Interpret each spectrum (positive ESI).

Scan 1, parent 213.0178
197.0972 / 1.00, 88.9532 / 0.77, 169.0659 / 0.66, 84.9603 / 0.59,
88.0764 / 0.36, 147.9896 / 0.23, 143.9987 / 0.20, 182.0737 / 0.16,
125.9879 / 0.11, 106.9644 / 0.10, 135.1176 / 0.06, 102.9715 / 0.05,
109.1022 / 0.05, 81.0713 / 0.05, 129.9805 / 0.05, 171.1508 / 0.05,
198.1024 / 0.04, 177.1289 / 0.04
Unknown. tR 6.3 min.

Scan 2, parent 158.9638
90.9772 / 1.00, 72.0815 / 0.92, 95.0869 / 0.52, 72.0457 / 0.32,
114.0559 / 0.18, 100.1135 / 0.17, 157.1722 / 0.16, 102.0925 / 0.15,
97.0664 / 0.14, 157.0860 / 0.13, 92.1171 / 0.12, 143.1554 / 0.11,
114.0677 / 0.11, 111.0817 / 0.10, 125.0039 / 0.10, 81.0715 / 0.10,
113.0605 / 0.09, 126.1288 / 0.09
Unknown. tR 6.3 min.

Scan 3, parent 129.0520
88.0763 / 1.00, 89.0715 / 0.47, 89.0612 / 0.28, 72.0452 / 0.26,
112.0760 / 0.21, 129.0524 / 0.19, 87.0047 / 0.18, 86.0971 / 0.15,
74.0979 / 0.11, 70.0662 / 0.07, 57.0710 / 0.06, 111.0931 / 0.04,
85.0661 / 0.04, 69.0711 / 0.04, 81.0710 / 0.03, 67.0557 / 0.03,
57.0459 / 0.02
Mass differences fit C3H6 to 87.0047. By mass alone: 89.0612 C4H9O2+, 57.0710 C4H9+. Possible markers: 89.0612 (polyethylene glycol unit). tR 6.4 min.

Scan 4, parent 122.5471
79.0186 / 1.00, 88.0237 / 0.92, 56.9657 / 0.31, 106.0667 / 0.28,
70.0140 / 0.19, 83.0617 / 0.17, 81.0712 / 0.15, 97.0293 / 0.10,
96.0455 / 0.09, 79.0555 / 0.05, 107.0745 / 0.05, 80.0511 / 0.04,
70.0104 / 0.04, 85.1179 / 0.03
Not annotated. tR 6.4 min.

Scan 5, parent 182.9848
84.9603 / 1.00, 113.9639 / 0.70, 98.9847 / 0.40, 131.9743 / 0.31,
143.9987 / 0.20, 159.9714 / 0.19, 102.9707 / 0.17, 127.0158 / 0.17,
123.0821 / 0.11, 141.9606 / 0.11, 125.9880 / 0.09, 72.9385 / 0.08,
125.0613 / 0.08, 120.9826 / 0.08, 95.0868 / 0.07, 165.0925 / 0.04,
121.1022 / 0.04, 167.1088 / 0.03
Reads as inorganic or metal-containing ion. This scan alone may not settle the call. tR 6.4 min.

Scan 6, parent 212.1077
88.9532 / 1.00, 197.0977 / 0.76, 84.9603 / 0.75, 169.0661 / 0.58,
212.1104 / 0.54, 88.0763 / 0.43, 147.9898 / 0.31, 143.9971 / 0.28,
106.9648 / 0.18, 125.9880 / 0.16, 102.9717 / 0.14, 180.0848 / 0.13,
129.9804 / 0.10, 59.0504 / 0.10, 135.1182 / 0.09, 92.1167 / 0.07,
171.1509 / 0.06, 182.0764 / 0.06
By mass alone: 135.1182 C10H15+, 88.0763 C4H10NO+, 59.0504 C3H7O+. tR 6.4 min.

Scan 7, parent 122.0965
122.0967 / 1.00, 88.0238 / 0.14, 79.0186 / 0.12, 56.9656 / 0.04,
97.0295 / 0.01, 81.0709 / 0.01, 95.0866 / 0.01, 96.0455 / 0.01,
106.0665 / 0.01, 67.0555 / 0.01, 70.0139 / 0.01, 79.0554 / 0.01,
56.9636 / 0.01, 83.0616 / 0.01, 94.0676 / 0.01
The ion is C8H12N+. This scan alone may not settle the call. tR 6.4 min.

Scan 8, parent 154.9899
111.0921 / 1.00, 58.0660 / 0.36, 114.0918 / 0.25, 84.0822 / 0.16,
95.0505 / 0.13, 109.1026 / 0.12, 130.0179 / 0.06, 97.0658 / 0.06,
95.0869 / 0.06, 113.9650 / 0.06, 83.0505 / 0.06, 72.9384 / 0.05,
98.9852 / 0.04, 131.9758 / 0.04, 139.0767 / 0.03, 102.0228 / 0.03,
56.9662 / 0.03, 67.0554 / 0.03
No confident match or formula. tR 6.4 min.

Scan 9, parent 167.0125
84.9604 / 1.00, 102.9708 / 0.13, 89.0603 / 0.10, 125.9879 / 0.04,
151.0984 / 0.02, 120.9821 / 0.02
Reads as inorganic or metal-containing ion. tR 6.4 min.

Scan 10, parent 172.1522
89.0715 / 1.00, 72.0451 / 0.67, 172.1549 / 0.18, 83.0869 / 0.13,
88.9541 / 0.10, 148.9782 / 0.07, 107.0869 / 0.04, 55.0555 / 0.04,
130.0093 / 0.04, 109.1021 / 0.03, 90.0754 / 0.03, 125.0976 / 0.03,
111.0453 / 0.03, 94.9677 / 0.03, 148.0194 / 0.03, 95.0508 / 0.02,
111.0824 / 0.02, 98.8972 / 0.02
Likely formula C9H18N2O ([M+H]+, ion C9H19N2O+). The selected precursor is its M+1 isotope peak. tR 6.4 min.

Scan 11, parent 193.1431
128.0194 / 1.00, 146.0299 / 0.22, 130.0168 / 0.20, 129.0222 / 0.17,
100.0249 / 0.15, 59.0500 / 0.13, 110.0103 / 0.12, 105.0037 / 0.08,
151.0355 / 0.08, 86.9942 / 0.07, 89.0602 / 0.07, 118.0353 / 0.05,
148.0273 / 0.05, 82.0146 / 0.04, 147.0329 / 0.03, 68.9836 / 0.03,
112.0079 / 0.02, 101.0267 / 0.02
Tentative composition C12H18NO+. The selected precursor is its M+1 isotope peak. tR 6.4 min.

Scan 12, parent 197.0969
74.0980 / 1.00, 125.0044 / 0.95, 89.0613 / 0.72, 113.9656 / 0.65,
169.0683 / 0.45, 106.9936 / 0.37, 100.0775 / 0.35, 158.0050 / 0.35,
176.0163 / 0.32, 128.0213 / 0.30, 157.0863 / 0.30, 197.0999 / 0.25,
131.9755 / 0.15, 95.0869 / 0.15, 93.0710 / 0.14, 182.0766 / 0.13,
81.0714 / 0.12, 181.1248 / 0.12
By mass alone: 95.0869 C7H11+, 89.0613 C4H9O2+, 74.0980 C4H12N+. Possible markers: 89.0613 (polyethylene glycol unit). tR 6.5 min.

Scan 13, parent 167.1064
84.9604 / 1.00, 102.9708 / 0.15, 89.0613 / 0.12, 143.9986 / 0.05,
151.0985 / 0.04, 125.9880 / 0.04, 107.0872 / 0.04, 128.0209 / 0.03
Tentative composition C10H15O2+. May be an in-source fragment. Much of the strong signal is not assigned to this ion. tR 6.5 min.

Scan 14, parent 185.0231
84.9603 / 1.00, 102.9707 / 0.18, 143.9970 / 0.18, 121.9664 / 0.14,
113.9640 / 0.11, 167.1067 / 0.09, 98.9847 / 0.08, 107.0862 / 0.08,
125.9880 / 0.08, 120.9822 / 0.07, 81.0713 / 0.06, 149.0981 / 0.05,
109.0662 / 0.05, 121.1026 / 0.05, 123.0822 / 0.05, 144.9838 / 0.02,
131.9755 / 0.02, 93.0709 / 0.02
Probably not a sample metabolite as such: calcium adduct ion, CaC6H8N3Na+. tR 6.5 min.

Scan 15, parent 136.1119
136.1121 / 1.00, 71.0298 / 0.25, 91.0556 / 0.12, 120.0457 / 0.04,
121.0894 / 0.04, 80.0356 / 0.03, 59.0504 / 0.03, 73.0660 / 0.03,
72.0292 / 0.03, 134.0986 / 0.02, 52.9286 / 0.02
Mass differences fit C2H7N to 91.0556. The ion is C9H14N+. tR 6.5 min.

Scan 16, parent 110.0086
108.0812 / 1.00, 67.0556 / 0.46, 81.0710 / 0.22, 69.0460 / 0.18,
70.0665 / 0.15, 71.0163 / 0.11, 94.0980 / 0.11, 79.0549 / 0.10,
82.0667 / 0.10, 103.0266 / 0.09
Unassigned. tR 6.6 min.

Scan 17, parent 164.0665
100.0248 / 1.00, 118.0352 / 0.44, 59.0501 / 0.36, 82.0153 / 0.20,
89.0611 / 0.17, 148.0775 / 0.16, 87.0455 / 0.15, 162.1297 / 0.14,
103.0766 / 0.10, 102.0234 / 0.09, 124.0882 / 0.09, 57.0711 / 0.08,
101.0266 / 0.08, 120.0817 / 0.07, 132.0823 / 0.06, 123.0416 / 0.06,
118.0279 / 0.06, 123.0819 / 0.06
Probably not a sample metabolite as such: magnesium adduct ion, MgC6H10N3O+. This scan alone may not settle the call. tR 6.6 min.

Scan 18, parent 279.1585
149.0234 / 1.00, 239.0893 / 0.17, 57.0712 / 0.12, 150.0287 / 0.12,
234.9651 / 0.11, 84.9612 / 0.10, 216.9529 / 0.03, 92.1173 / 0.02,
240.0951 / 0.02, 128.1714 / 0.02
Likely formula C16H22O4 ([M+H]+, ion C16H23O4+). This scan alone may not settle the call. tR 6.6 min.
Candidates for C16H22O4 [M+H]+, with the chance of each: Dibutyl phthalate, CCCCOC(=O)c1ccccc1C(=O)OCCCC: 0.42; Diisobutyl phthalate, CC(C)COC(=O)c1ccccc1C(=O)OCC(C)C: 0.08; something else: 0.50

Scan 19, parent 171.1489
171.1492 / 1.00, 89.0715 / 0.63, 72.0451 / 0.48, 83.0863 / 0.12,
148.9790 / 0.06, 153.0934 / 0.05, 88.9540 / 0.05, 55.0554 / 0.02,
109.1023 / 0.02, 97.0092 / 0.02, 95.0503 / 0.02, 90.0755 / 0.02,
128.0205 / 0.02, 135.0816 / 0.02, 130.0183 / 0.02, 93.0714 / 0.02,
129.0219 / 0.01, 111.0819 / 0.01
Main product ions: 89.0715 C3H9N2O+, 83.0863 C6H11+, 72.0451 C3H6NO+. Likely formula C9H18N2O ([M+H]+, ion C9H19N2O+). tR 6.7 min.
Candidates for C9H18N2O [M+H]+, with the chance of each: 3-Cyclohexyl-1,1-dimethylurea, CN(C)C(=O)NC1CCCCC1: 0.27; something else: 0.73

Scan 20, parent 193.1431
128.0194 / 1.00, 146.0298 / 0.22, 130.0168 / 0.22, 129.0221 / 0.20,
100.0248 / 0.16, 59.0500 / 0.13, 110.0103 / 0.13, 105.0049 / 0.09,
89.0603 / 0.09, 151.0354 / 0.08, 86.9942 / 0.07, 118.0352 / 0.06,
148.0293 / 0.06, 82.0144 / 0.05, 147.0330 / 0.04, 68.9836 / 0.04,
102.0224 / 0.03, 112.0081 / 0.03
Tentative composition C12H18NO+. The selected precursor is its M+1 isotope peak. tR 6.8 min.

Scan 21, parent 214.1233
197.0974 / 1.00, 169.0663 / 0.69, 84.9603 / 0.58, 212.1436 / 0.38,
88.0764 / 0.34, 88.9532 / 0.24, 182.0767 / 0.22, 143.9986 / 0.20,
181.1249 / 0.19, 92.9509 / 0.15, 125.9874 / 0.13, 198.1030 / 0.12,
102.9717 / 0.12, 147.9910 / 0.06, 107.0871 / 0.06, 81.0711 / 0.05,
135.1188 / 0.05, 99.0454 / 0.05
Mass differences fit NH3 to 197.0974, C2H7N to 169.0663. By mass alone: 107.0871 C8H11+. tR 6.8 min.

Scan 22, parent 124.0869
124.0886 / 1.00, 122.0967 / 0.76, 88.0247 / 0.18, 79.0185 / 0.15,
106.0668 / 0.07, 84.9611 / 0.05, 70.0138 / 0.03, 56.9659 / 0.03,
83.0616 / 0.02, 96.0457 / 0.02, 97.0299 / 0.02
Tentative composition C6H10N3+. tR 6.8 min.

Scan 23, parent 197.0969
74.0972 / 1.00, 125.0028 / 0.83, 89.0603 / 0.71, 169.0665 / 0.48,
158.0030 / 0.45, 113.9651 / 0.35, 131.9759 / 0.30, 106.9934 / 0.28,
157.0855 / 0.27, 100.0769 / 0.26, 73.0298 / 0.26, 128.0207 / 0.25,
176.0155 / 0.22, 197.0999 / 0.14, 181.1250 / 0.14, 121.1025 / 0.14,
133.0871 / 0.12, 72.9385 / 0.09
Mass differences fit C2H4 to 169.0665. By mass alone: 121.1025 C9H13+, 89.0603 C4H9O2+, 74.0972 C4H12N+. Possible markers: 89.0603 (polyethylene glycol unit). tR 6.8 min.

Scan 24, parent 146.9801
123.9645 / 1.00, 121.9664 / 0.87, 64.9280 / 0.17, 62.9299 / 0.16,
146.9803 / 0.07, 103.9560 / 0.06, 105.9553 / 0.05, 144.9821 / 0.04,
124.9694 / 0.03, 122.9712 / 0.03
Reads as inorganic or metal-containing ion. tR 6.8 min.

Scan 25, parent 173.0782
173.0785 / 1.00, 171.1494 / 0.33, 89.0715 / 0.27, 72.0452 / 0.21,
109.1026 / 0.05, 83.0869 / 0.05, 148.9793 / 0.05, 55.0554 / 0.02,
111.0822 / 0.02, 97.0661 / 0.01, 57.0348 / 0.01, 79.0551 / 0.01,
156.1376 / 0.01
The ion is C6H14NaO4+. This ion alone may not settle the call. tR 6.8 min.

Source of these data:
Source given for the study: Law enforcement seizures, Powder
This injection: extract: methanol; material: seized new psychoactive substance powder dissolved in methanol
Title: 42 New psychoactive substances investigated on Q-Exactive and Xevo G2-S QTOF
